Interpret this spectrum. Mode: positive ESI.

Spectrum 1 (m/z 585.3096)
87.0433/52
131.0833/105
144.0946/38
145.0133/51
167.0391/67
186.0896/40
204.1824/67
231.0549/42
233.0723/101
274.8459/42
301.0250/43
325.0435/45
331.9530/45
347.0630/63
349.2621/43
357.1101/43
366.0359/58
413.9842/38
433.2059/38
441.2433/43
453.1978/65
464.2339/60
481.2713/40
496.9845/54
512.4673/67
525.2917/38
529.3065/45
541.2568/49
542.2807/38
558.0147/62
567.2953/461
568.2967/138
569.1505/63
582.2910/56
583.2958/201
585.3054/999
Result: Tentative composition C24H50NaO14+. This ion alone may not settle the call. tR 2.8 min.

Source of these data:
Organism: Homo sapiens
MS platform: maXis
Study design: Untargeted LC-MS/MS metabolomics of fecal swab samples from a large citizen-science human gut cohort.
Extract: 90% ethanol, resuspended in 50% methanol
Clinical group: unhealthy (not otherwise specified)
Material: feces
Dataset: AmericanGut3K dataset
Tags: Fecal
Repository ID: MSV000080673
